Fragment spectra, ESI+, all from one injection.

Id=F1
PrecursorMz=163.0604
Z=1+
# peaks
84.960:124
90.948:49
91.058:124
105.935:68
117.055:67 (C5H9O3+ (CH2O2 lost))
118.968:59
119.975:51
123.945:147
134.973:50
135.044:104
135.080:47
149.045:1000 (C5H9O5+ (CH2 lost))
150.968:51
163.061:354 (C6H11O5+ precursor)
-> Best ion formula, uncertain: C6H11O5+. Confidence 0.78. Retention 84 s.

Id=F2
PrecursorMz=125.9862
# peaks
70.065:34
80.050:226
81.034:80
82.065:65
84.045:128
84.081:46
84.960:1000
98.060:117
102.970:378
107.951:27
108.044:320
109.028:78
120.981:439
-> Probably not a sample metabolite as such: calcium adduct ion, CaC3H4NO2+. Confidence 0.65. Retention 73 s.

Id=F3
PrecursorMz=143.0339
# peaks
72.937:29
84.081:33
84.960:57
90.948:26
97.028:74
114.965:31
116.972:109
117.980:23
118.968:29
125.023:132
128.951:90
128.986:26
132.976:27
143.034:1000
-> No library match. No formula scored well. Precursor loses H2O to 125.023, CH2O2 to 97.028. By mass alone: 125.023 C6H5O3+, 97.028 C5H5O2+. Retention 92 s.

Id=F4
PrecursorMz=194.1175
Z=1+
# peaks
107.049:118 (C7H7O+ (C4H9NO lost))
135.044:937 (C8H7O2+ (C3H9N lost))
194.118:1000 (C11H16NO2+ precursor)
-> Composition C11H16NO2+; not identified further. Confidence 0.99. Retention 80 s.

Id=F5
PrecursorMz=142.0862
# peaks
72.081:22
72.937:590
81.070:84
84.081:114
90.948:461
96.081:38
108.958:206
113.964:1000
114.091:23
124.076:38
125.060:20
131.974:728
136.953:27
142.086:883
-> Best ion formula, uncertain: C7H12NO2+. Much of the strong signal is not assigned to this ion. Retention 66 s.

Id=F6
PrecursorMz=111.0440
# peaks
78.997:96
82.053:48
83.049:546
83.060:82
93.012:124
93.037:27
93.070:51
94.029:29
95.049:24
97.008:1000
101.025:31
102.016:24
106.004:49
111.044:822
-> Likely formula C6H6O2 ([M+H]+, ion C6H7O2+). Retention 93 s.

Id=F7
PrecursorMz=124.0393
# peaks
79.054:14
80.050:72 (C5H6N+ (CO2 lost))
81.058:34
81.070:14
82.065:61
96.044:126 (C5H6NO+ (CO lost))
96.052:23
96.081:85
97.008:12
106.004:12
106.065:17
109.052:17
112.039:75
124.039:1000 (C6H6NO2+ precursor)
-> Best ion formula, uncertain: C6H6NO2+. The call may need more than this one scan. Confidence 0.70. Retention 68 s.
Ranked candidates for C6H5NO2 [M+H]+: nicotinic acid, O=C(O)c1cccnc1 0.29; Isonicotinic acid, O=C(O)c1ccncc1 0.03; other 0.68

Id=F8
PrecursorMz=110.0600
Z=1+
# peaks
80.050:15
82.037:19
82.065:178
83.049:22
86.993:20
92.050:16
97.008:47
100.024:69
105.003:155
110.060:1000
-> Composition C6H8NO+; not identified further. Retention 89 s.

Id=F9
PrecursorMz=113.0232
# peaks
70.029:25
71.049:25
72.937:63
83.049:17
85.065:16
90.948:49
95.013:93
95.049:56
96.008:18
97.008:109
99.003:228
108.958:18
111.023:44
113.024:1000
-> Likely formula C5H4O3 ([M+H]+, ion C5H5O3+). Retention 95 s.

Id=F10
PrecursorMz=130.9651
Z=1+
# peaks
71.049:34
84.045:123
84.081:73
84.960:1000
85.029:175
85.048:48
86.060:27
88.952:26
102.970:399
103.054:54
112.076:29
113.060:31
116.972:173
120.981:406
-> Likely inorganic or metal-containing ion. Confidence 0.80. Retention 85 s.

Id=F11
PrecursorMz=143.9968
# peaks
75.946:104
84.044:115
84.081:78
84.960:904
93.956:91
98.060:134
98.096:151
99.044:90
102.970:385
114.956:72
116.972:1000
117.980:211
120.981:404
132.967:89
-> Probably not a sample metabolite as such: calcium adduct ion, CaC4H5N2Na+. This scan alone may not settle the call. Confidence 0.78. Retention 92 s.

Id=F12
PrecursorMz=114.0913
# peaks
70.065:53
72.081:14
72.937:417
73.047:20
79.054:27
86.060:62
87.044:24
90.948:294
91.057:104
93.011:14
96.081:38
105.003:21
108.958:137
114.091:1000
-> Best ion formula, uncertain: C6H12NO+. Retention 77 s.

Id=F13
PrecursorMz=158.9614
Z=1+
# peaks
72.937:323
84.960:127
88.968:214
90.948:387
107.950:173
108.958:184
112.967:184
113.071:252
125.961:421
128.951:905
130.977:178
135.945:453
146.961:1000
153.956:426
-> Likely inorganic or metal-containing ion. Confidence 0.80. Retention 76 s.

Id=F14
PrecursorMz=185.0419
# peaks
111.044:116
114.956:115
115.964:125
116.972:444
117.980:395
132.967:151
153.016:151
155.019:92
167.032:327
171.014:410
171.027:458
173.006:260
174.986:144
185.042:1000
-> Best ion formula, uncertain: C6H10NaO5+. This scan alone may not settle the call. Retention 89 s.

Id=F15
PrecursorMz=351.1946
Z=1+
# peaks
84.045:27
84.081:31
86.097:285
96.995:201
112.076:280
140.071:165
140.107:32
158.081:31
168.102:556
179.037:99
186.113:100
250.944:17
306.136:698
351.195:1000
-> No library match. No formula scored well. Precursor loses C2H7N to 306.136. By mass alone: 140.071 C7H10NO2+, 112.076 C6H10NO+, 86.097 C5H12N+. Retention 85 s.

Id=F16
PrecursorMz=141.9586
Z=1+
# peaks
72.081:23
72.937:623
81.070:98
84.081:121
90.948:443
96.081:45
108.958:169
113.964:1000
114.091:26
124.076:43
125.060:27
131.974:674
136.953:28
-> Likely inorganic or metal-containing ion. Confidence 0.80. Retention 68 s.

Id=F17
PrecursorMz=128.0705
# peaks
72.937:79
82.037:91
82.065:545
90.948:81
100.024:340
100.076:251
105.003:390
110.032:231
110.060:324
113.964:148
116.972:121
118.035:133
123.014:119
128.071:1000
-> Composition C6H10NO2+; not identified further. Retention 85 s.

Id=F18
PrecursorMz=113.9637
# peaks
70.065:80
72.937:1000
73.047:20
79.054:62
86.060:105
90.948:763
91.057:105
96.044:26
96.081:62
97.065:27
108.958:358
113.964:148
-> Probably not a sample metabolite as such: iron adduct ion, FeC2H4NO+. Confidence 0.97. Retention 91 s.

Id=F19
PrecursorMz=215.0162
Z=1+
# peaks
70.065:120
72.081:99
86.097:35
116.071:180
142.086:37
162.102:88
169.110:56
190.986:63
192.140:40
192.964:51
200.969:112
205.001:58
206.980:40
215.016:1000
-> Likely inorganic or metal-containing ion. This scan alone may not settle the call. Confidence 0.78. Retention 79 s.

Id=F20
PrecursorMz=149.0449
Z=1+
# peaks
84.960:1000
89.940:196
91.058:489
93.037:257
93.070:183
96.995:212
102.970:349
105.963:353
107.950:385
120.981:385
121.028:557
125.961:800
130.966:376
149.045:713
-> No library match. No formula scored well. Retention 73 s.

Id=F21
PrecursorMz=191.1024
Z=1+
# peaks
102.055:143 (C4H8NO2+ (C3H7NO2 lost))
107.086:190
116.071:226 (C5H10NO2+ (C2H5NO2 lost))
131.085:122
132.066:384 (C5H10NO3+ (C2H5NO lost))
135.080:149
145.097:273 (C6H13N2O2+ (CH2O2 lost))
160.061:417 (C6H10NO4+ (CH5N lost))
171.026:170
172.943:177
173.092:335 (C7H13N2O3+ (H2O lost))
173.132:142
181.011:112
191.103:1000 (C7H15N2O4+ precursor)
-> Likely formula C7H14N2O4 ([M+H]+, ion C7H15N2O4+). Confidence 0.82. Retention 72 s.

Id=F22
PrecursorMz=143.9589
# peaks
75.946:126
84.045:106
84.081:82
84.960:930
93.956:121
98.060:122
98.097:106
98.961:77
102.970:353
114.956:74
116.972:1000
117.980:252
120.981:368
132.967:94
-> Likely inorganic or metal-containing ion. Confidence 0.80. Retention 91 s.

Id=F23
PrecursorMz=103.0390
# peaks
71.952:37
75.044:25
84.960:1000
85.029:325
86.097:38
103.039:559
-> Likely formula C4H6O3 ([M+H]+, ion C4H7O3+). Retention 83 s.

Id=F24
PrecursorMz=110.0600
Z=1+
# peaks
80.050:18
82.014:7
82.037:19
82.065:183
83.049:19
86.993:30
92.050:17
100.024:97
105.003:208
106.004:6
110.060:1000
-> Composition C6H8NO+; not identified further. Retention 64 s.

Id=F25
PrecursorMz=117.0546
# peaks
71.049:1000 (C4H7O+ (CH2O2 lost))
73.029:182 (C3H5O2+ (C2H4O lost))
75.026:79
76.026:96
80.945:159
81.034:117 (C5H5O+ (2 H2O lost))
89.060:86 (C4H9O2+ (CO lost))
93.037:351
94.036:489
94.041:94
98.984:133
99.044:946 (C5H7O2+ (H2O lost))
100.076:85
117.055:434 (C5H9O3+ precursor)
-> Likely formula C5H8O3 ([M+H]+, ion C5H9O3+). Confidence 0.86. Retention 64 s.

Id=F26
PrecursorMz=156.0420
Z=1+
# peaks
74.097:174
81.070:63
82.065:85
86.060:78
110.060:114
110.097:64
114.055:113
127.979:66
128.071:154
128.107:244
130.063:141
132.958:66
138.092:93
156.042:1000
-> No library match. No formula scored well. Retention 90 s.

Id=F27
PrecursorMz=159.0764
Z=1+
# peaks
72.045:74 (C3H6NO+ (C3H5NO2 lost))
72.937:100
83.061:153 (C4H7N2+ (C2H4O3 lost))
84.045:70 (C4H6NO+ (C2H5NO2 lost))
90.948:85
113.071:626 (C5H9N2O+ (CH2O2 lost))
113.964:194
125.961:51
128.951:109
131.974:147
135.945:64
146.961:125
153.956:61
159.077:1000 (C6H11N2O3+ precursor)
-> [M+H]+ of C6H10N2O3; best candidate, uncertain: 5-hydroxyectoine, CC1=NC(C(=O)O)C(O)CN1. Confidence 0.58. Retention 72 s.
Ranked candidates for C6H10N2O3 [M+H]+: 5-hydroxyectoine, CC1=NC(C(=O)O)C(O)CN1 0.58; 7-oxo-1,4-diazepane-2-carboxylic acid, O=C1CCNCC(C(=O)O)N1 0.03; other 0.39

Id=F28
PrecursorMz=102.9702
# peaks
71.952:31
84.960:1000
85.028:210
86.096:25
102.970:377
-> Likely inorganic or metal-containing ion. Confidence 0.65. Retention 88 s.

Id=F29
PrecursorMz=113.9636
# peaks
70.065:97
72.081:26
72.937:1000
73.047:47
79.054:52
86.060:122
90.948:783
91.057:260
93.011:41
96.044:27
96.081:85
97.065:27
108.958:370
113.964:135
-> Probably not a sample metabolite as such: iron adduct ion, FeC2H4NO+. Confidence 0.97. Retention 67 s.

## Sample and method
MS platform: Q Exactive
Sample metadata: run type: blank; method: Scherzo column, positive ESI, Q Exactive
Project: Tomato Endophyte Positive Mode
